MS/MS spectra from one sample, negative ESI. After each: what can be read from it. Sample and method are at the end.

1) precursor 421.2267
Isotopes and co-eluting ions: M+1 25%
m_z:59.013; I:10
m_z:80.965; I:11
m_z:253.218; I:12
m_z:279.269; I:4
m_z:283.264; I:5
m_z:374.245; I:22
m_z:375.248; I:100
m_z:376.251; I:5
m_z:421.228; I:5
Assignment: Composition C20H37O7S-; not identified further. This scan alone may not settle the call. Some main peaks are unassigned, so the spectrum may be mixed. RT 1.0 min. Collision energy 35.

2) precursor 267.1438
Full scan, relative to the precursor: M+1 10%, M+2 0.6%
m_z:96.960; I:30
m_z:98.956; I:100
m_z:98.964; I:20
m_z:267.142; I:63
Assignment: Reads as inorganic or metal-containing ion. RT 0.9 min. Collision energy 35.

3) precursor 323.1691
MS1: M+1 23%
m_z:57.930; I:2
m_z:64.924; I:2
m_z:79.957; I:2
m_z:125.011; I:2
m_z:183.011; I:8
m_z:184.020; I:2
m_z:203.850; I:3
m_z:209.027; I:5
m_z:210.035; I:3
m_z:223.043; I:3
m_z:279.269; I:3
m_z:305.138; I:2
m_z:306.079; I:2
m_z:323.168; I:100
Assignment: Tentative composition C18H27O3S-. This spectrum alone may not be enough to confirm it. RT 1.0 min. Collision energy 35.
Fragment ions: 183.011 = C8H7O3S-; 184.020 = C8H8O3S-•; 209.027 = C10H9O3S-; 210.035 = C10H10O3S-•; 223.043 = C11H11O3S-; 323.168 = precursor

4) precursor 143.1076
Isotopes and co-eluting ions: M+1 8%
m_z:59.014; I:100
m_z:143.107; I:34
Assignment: Ion C8H15O2-, likely [M-H]- of C8H16O2; structure open. This scan alone may not settle the call. RT 1.0 min. Collision energy 35.
Chance of each structure for C8H16O2 [M-H]-: Hexyl acetate, CCCCCCOC(C)=O, p=22%; other, p=78%
Fragment ions: 59.014 = C2H3O2- loss of C6H12; 143.107 = precursor

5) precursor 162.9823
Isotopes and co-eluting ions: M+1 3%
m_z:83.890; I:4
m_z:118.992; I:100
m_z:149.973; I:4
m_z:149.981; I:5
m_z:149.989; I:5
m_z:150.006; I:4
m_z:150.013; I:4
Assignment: Tentatively PFPrA, O=C(O)C(F)(F)C(F)(F)F (C3HF5O2, [M-H]-). RT 1.0 min. Collision energy 35.
Chance of each structure for C3HF5O2 [M-H]-: PFPrA, O=C(O)C(F)(F)C(F)(F)F, p=65%; other, p=35%
Fragment ions: 118.992 = C2F5- loss of CO2

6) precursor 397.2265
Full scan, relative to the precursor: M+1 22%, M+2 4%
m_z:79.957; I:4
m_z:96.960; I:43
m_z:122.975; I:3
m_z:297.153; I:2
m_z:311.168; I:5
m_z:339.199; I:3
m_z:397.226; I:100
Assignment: Tentatively 2-[2-(2-dodecoxyethoxy)ethoxy]ethyl hydrogen sulfate, CCCCCCCCCCCCOCCOCCOCCOS(=O)(=O)O or a related isomer (C18H38O7S, [M-H]-). RT 0.9 min. Collision energy 35.
Chance of each structure for C18H38O7S [M-H]-: 2-[2-(2-dodecoxyethoxy)ethoxy]ethyl hydrogen sulfate, CCCCCCCCCCCCOCCOCCOCCOS(=O)(=O)O, p=60%; other, p=40%
Fragment ions: 96.960 = HO4S-; 122.975 = C2H3O4S-; 297.153 = C16H25O3S-; 311.168 = C17H27O3S- loss of CH10O4; 397.226 = precursor

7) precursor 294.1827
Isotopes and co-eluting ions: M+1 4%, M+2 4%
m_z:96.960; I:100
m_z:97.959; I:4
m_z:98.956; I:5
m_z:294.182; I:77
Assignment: Ion C14H29O4S-, likely [M-H]- of C14H30O4S; structure open. What was isolated is the M+1 isotope of that ion. RT 0.9 min. Collision energy 35.

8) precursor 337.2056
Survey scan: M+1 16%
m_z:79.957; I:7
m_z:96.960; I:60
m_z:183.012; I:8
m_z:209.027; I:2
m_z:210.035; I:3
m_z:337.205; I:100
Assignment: Likely 2-tetradecoxyethyl hydrogen sulfate, CCCCCCCCCCCCCCOCCOS(=O)(=O)O or a close isomer (C16H34O5S, [M-H]-). RT 0.9 min. Collision energy 35.
Chance of each structure for C16H34O5S [M-H]-: 2-tetradecoxyethyl hydrogen sulfate, CCCCCCCCCCCCCCOCCOS(=O)(=O)O, p=78%; other, p=22%
Fragment ions: 96.960 = HO4S-; 337.205 = precursor

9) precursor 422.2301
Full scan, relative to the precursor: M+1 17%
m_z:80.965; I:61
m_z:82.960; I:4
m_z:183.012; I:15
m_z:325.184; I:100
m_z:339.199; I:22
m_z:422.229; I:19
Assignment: Ion C20H37O7S-, likely [M-H]- of C20H38O7S; structure open. What was isolated is the M+1 isotope of that ion. RT 0.9 min. Collision energy 35.

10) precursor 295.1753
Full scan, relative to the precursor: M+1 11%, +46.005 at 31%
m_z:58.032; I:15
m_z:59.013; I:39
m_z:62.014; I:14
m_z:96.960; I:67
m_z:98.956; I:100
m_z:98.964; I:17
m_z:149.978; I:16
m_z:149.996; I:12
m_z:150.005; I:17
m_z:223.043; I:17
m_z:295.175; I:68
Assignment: Reads as inorganic or metal-containing ion. RT 1.0 min. Collision energy 35.

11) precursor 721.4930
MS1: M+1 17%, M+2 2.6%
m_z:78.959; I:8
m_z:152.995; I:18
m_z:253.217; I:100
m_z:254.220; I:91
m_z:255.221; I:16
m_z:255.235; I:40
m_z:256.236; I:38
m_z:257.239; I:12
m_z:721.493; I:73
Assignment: Composition C38H72O10P-; not identified further. What was isolated is the M+2 isotope of that ion. RT 1.0 min. Collision energy 35.

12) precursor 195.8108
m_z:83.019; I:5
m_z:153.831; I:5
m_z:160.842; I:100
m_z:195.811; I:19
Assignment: Reads as inorganic or metal-containing ion. This scan alone may not settle the call. RT 1.0 min. Collision energy 35.

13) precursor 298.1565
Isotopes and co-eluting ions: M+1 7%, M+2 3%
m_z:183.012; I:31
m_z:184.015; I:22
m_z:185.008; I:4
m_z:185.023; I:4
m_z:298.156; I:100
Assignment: Ion C16H25O3S-, likely [M-H]- of C16H26O3S; structure open. What was isolated is the M+1 isotope of that ion. RT 0.9 min. Collision energy 35.

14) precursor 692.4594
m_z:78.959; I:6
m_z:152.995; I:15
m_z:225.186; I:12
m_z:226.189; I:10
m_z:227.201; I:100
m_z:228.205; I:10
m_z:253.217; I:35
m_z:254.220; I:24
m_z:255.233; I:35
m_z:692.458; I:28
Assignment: Tentative composition C36H68O10P-. RT 1.0 min. Collision energy 35.

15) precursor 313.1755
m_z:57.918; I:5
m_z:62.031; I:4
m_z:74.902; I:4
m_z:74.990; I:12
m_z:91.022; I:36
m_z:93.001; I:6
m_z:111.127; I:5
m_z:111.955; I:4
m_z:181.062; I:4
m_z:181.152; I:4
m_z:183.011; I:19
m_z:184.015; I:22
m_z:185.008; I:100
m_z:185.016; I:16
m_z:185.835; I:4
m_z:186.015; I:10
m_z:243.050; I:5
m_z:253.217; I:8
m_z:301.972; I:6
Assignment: Tentative composition C17H27O3S-. What was isolated is the M+2 isotope of that ion. The spectrum may be mixed. RT 1.0 min. Collision energy 35.

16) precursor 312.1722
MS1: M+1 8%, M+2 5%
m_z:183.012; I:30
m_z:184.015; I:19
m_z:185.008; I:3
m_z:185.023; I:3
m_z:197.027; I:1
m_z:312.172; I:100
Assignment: Ion C17H27O3S-, likely [M-H]- of C17H28O3S; structure open. What was isolated is the M+1 isotope of that ion. RT 0.9 min. Collision energy 35.

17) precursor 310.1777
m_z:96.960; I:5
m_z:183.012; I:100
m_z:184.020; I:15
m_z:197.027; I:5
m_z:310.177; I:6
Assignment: Composition C14H29O5S-; not identified further. What was isolated is the M+1 isotope of that ion. RT 0.9 min. Collision energy 35.

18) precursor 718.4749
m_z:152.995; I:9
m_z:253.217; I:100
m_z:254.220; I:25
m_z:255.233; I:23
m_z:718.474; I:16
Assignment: Tentative composition C38H70O10P-. RT 1.0 min. Collision energy 35.

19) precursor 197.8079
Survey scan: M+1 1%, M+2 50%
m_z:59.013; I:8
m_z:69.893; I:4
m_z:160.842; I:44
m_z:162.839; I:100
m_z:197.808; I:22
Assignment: Reads as inorganic or metal-containing ion. RT 0.9 min. Collision energy 35.

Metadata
Organism: Vibrio cholerae
Acquired on: Thermo Fusion Orbitrap
Study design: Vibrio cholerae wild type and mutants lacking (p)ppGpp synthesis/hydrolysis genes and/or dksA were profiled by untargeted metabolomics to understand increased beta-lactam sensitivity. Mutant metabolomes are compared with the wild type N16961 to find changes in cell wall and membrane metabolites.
Method: hilic neg
Material: bacterial cells
Strain: N16961 background
Sample: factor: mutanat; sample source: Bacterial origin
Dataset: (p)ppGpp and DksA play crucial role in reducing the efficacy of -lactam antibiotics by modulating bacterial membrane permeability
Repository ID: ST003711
